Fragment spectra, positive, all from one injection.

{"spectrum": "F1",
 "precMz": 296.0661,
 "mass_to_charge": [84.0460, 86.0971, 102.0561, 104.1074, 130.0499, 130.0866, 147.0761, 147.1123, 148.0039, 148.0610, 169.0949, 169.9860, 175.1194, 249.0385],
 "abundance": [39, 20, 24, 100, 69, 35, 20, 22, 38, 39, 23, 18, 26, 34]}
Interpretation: Ion formula C8H20KNO6P+; adduct and structure open. A better scan would help confirm this. Observed at 0.6 min.

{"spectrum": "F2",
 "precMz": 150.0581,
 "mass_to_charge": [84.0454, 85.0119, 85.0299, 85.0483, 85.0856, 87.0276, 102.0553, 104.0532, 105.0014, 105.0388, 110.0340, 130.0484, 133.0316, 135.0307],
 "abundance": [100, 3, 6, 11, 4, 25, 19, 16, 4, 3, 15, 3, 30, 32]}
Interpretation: Ion formula C5H12NO2S+; adduct and structure open. A better scan would help confirm this. Confidence 0.96. Observed at 0.7 min.

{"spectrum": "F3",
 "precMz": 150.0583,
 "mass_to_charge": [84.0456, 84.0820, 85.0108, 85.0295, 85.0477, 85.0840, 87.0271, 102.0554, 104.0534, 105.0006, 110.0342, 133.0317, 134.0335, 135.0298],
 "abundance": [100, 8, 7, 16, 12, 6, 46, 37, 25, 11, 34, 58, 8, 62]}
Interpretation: Ion formula C5H12NO2S+; adduct and structure open. A better scan would help confirm this. Observed at 0.7 min.

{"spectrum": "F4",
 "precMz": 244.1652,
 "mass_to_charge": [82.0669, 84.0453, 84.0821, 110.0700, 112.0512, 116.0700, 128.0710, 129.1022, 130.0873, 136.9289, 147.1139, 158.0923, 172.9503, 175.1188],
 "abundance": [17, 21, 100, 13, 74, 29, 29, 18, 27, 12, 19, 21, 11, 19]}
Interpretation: Fragment formulas: 128.0710 C6H10NO2+, 116.0700 C5H10NO2+, 112.0512 C4H6N3O+. Ion C11H22N3O3+, likely [M+H]+ of C11H21N3O3; structure open. Class: Carboxylic acids and derivatives. Confidence 0.90. Observed at 0.8 min.

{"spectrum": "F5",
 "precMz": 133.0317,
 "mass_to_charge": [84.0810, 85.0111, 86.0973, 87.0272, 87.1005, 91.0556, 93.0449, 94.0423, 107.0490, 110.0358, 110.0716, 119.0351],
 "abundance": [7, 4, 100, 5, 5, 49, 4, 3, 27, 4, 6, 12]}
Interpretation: Unknown. Observed at 0.9 min.

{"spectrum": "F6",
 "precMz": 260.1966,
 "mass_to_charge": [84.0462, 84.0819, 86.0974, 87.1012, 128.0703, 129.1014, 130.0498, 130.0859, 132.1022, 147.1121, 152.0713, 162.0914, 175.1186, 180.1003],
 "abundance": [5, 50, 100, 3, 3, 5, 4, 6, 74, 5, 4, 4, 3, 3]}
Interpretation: Ion formula C12H26N3O3+; adduct and structure open. Class: Carboxylic acids and derivatives. A better scan would help confirm this. Confidence 0.95. Observed at 1.0 min.

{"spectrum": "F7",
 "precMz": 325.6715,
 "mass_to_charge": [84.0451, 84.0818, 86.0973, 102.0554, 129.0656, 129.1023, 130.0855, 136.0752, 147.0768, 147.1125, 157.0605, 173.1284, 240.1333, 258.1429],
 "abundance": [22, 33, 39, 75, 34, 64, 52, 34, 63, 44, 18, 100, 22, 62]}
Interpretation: Fragments with one fitting formula: 102.0554 C4H8NO2+, 84.0451 C4H6NO+. Possible markers: 84.0451 (glutamate or glutamine fragment). Observed at 1.0 min.

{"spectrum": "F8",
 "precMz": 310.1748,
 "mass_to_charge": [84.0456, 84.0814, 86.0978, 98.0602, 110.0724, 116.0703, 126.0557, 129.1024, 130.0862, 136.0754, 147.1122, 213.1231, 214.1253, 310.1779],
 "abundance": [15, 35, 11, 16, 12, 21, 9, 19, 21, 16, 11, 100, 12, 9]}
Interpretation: [M+H]+ of C15H23N3O4; a weak lead is Pro-Pro-Pro, O=C(O)C1CCCN1C(=O)C1CCCN1C(=O)C1CCCN1 or something close to it. Confidence 0.50. Observed at 1.1 min.
Candidates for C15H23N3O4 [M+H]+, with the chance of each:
  0.50 Pro-Pro-Pro, O=C(O)C1CCCN1C(=O)C1CCCN1C(=O)C1CCCN1
  0.50 something else

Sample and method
Organism: Kyphosus cinerascens
Acquired on: maXis
Preparation in this study: Gut section extracts analysed by untargeted LC-MS/MS on a maXis qTOF instrument; extraction blanks included.
Sample metadata: treatment: wild diet; material: pyloric caeca; setting: wild-caught
Data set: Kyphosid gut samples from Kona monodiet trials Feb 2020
